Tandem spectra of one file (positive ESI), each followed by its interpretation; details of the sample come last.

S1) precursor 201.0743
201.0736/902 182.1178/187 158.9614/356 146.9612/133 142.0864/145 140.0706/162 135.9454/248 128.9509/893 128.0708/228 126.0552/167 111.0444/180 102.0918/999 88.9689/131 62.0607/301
Ion formula probably C7H14NaO5+. This ion alone may not settle the call. Some main peaks are unassigned, so the spectrum may be mixed. RT = 1.3 min

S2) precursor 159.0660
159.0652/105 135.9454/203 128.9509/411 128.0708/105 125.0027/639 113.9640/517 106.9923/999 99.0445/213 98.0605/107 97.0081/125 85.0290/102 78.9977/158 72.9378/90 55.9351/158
Ion formula probably C7H11O4+. This ion alone may not settle the call. Some main peaks are unassigned, so the spectrum may be mixed. RT = 1.3 min

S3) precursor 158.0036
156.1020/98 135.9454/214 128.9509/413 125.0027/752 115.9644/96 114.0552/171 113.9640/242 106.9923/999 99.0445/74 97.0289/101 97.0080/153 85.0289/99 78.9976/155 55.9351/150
Low-mass fragments fit 97.0289 C5H5O2+, 85.0289 C4H5O2+. RT = 1.4 min

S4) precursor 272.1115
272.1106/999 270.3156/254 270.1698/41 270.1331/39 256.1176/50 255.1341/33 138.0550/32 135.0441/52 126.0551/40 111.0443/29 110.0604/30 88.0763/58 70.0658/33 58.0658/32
Ion formula C10H19NNaO6+; adduct and structure open. This ion alone may not settle the call. RT = 1.4 min

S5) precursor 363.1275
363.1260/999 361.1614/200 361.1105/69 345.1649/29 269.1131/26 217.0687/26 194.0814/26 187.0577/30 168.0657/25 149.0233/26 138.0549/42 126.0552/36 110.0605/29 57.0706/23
Precursor loses C6H10O4 to 217.0687. Low-mass fragments fit 110.0605 C6H8NO+, 57.0706 C4H9+. RT = 1.4 min

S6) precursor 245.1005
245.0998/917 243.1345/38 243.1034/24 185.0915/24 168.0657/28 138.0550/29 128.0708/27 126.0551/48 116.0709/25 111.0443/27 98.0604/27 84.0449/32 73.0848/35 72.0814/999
Low-mass fragments fit 72.0814 C4H10N+. RT = 1.4 min

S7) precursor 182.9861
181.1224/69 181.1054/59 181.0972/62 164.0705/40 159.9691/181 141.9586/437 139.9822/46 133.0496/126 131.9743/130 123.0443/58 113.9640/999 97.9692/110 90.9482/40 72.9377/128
Likely inorganic or metal-containing ion. Estimated probability 0.80. RT = 1.4 min

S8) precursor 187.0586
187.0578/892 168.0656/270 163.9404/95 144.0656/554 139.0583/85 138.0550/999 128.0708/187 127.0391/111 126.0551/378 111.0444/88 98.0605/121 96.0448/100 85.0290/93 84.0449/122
Ion formula probably C6H12NaO5+. Some main peaks are unassigned, so the spectrum may be mixed. RT = 1.4 min

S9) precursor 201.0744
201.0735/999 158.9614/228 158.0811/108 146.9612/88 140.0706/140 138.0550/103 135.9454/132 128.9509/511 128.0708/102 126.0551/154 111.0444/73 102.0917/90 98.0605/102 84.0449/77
Ion formula probably C7H14NaO5+. This ion alone may not settle the call. Some main peaks are unassigned, so the spectrum may be mixed. RT = 1.4 min

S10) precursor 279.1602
262.1291/78 260.1120/37 248.1130/113 230.1025/52 200.9847/39 168.0656/30 150.0268/79 149.0235/999 [C8H5O3+] 144.0657/35 127.0391/31 126.0552/38 111.0444/30 74.0607/36 57.0706/34
Ion C16H23O4+, likely [M+H]+ of C16H22O4; structure open. Estimated probability 0.90. RT = 1.4 min.
Possible structures for C16H22O4 [M+H]+ (probability): Dibutyl phthalate, CCCCOC(=O)c1ccccc1C(=O)OCCCC, p=0.24; Diisobutyl phthalate, CC(C)COC(=O)c1ccccc1C(=O)OCC(C)C, p=0.04; Octyl hydrogen phthalate, CCCCCCCCOC(=O)c1ccccc1C(=O)O, p=0.04; other, p=0.68

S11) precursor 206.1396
206.1387/831 [C9H20NO4+ precursor] 184.9694/325 174.1126/999 [C8H16NO3+ (CH4O lost)] 156.0656/373 149.0235/331 144.0656/301 [C6H10NO3+ (C3H10O lost)] 139.0583/327 138.0550/581 127.0585/277 126.0552/638 [C6H8NO2+ (C3H12O2 lost)] 114.0553/246 97.0289/254 [C5H5O2+] 88.0763/245 [C4H10NO+] 84.0450/317 [C4H6NO+]
Ion C9H20NO4+, likely [M+H]+ of C9H19NO4; structure open. Estimated probability 0.86. RT = 1.3 min

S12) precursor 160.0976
160.0969/177 [C7H14NO3+ precursor] 158.1541/90 141.9587/86 135.9455/207 128.9510/380 113.9640/471 102.0554/293 [C4H8NO2+ (C3H6O lost)] 99.0445/999 [C5H7O2+ (C2H7NO lost)] 97.9693/89 85.0290/122 [C4H5O2+ (C3H9NO lost)] 72.9378/95 71.0498/242 [C4H7O+ (C3H7NO2 lost)] 61.0114/187 55.9351/145
Ion formula probably C7H14NO3+. Estimated probability 0.82. RT = 1.3 min

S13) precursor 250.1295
250.1285/178 [C10H20NO6+ precursor] 221.0334/292 218.1024/207 [C9H16NO5+ (CH4O lost)] 218.0661/120 217.1183/131 200.0917/122 [C9H14NO4+ (CH6O2 lost)] 168.0656/368 [C8H10NO3+ (C2H10O3 lost)] 161.0961/226 138.0550/999 [C7H8NO2+] 126.0551/682 [C6H8NO2+] 104.0710/128 [C4H10NO2+] 97.0289/212 [C5H5O2+] 96.0449/128 [C5H6NO+] 84.0449/215 [C4H6NO+]
Ion C10H20NO6+, likely [M+H]+ of C10H19NO6; structure open. Estimated probability 0.90. RT = 1.4 min

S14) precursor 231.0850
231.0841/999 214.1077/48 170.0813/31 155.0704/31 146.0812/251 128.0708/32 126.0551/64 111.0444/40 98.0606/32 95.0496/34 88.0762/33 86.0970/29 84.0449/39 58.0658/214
Low-mass fragments fit 98.0606 C5H8NO+, 95.0496 C6H7O+, 88.0762 C4H10NO+, 84.0449 C4H6NO+, 58.0658 C3H8N+. Often a marker: 84.0449 (glutamate or glutamine fragment); isomers are possible. RT = 1.4 min

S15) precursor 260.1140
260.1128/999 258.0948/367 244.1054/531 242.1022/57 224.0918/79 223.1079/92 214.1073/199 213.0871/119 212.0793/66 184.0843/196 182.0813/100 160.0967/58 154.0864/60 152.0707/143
Ion formula probably C11H18NO6+. RT = 1.3 min

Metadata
Listed for the study as a whole: Synechococcus, environmental samples
MS platform: Q Exactive HF-X
Preparation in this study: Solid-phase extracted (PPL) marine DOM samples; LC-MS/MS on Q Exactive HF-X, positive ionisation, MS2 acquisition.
Method: positive mode, MS2, Q Exactive HF-X
Data set: DOM Interlab-LCMS 2021 - lab 18
Keywords: DOM, Interlab LCMS
Repository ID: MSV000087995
